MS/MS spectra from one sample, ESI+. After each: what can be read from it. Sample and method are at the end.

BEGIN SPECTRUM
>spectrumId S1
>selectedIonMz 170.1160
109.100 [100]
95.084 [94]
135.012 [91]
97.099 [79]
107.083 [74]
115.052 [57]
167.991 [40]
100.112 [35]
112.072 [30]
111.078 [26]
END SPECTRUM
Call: Tentative composition C9H16NO2+. Much of the strong signal is not assigned to this ion. Elutes at 240 s.

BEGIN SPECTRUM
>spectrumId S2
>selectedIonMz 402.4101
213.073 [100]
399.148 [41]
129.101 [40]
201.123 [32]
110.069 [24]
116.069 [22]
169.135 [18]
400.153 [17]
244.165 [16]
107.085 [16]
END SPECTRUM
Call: By mass alone: 116.069 C5H10NO2+. Formula: undetermined. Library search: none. Elutes at 261 s.

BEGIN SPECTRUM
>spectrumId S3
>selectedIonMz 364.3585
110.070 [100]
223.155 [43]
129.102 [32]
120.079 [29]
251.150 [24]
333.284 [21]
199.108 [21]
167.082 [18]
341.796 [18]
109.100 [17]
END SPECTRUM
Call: Formula: undetermined. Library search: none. Elutes at 265 s.

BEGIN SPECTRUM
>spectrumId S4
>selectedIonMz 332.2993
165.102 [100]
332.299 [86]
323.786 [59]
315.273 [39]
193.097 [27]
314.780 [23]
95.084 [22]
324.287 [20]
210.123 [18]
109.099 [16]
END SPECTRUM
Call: Mass differences fit NH3 to 315.273. Formula: undetermined. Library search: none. Elutes at 310 s.

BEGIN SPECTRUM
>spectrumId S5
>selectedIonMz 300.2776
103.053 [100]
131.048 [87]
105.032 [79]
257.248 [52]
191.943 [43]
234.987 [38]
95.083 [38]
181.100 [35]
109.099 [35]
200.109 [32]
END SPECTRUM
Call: Formula: undetermined. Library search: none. Elutes at 386 s.

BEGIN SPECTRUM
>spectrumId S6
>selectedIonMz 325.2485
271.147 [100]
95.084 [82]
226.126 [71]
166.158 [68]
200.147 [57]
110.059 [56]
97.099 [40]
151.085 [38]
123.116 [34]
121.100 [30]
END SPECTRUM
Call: By mass alone: 121.100 C9H13+, 97.099 C7H13+. Formula: undetermined. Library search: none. Elutes at 391 s.

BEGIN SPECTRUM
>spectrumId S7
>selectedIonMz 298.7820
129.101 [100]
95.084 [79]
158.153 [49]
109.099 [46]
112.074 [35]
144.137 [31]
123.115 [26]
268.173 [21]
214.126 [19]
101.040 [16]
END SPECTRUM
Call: Formula: undetermined. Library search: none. Elutes at 412 s.

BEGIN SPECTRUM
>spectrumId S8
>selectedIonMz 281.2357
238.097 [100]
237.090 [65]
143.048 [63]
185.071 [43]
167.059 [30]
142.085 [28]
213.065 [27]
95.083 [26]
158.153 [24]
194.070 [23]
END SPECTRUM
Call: Formula: undetermined. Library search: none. Elutes at 427 s.

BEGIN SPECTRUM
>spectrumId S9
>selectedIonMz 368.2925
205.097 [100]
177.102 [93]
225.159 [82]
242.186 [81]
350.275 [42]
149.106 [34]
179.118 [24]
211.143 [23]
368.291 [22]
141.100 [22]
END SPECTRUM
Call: Formula: undetermined. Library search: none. Elutes at 446 s.

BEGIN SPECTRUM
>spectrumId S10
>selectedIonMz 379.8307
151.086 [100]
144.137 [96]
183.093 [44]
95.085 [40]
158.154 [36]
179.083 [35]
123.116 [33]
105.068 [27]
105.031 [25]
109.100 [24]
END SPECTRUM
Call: By mass alone: 123.116 C9H15+. Formula: undetermined. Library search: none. Elutes at 447 s.

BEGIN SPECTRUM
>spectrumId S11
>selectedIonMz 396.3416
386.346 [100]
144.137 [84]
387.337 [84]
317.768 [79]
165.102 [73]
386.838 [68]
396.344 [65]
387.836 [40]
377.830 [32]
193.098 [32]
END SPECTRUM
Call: Formula: undetermined. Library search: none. Elutes at 452 s.

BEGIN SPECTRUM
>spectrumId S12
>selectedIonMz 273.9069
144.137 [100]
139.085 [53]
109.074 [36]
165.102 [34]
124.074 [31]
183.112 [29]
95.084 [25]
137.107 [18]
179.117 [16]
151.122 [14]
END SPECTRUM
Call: Formula: undetermined. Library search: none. Elutes at 456 s.

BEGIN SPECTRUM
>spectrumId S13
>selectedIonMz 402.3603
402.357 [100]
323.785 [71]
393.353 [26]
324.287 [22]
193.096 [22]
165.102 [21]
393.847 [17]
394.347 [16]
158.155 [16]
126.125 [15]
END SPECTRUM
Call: By mass alone: 126.125 C8H16N+. Formula: undetermined. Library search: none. Elutes at 471 s.

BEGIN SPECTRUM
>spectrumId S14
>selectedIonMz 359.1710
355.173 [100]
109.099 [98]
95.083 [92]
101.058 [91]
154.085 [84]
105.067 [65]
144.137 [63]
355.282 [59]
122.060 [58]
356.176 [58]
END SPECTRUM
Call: Tentative composition C17H27O8+. This ion alone may not settle the call. Much of the strong signal is not assigned to this ion. Elutes at 481 s.

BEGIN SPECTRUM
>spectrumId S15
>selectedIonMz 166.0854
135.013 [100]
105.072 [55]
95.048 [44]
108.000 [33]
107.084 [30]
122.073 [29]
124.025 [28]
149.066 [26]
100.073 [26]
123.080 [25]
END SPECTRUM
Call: Tentative composition C9H12NO2+. Much of the strong signal is not assigned to this ion. Elutes at 546 s.

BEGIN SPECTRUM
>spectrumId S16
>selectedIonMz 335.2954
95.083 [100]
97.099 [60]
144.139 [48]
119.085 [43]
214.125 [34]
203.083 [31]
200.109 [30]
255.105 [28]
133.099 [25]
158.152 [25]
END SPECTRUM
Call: By mass alone: 97.099 C7H13+. Formula: undetermined. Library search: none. Elutes at 550 s.

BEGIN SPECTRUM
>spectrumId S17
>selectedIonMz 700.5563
133.085 [100] [C6H13O3+]
700.555 [71] [C36H78NO11+ precursor]
177.112 [38] [C8H17O4+]
683.533 [26]
117.089 [24] [C6H13O2+]
313.311 [24]
135.001 [19]
221.139 [18]
97.099 [15] [C7H13+]
265.164 [14] [C12H25O6+]
END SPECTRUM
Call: [M+NH4]+ of C36H74O11; probably CCCCCCCCCCCCCCCCOCCOCCOCCOCCOCCOCCOCCOCCOCCOCCO or a near isomer. Elutes at 824 s.
Structure candidates for C36H74O11 [M+NH4]+, most likely first: CCCCCCCCCCCCCCCCOCCOCCOCCOCCOCCOCCOCCOCCOCCOCCO: 0.70 | something else: 0.30

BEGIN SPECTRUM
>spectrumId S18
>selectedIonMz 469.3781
469.377 [100] [C26H55NaO3P+ precursor]
287.174 [31] [C13H29NaO3P+]
104.969 [9] [H3NaO3P+]
288.177 [5]
129.987 [2]
265.961 [2]
305.187 [2]
158.963 [2]
END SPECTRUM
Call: Likely formula C26H55O3P ([M+Na]+, ion C26H55NaO3P+). Elutes at 869 s.
Structure candidates for C26H55O3P [M+Na]+, most likely first: ditridecyl hydrogen phosphite, CCCCCCCCCCCCCOP(O)OCCCCCCCCCCCCC: 0.33 | bis(11-methyldodecyl) hydrogen phosphite, CC(C)CCCCCCCCCCOP(O)OCCCCCCCCCCC(C)C: 0.11 | something else: 0.56

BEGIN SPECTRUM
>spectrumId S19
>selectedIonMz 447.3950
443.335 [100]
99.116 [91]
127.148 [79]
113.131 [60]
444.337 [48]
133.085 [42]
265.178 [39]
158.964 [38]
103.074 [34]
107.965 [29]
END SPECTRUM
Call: By mass alone: 127.148 C9H19+, 113.131 C8H17+, 99.116 C7H15+. Formula: undetermined. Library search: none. Elutes at 879 s.

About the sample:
Organism or sample type: Xenorhabdus
MS platform: impact
Preparation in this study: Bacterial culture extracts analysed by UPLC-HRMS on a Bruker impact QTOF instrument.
Data set: Xenorhabdus Photorhabdus GoetheUni
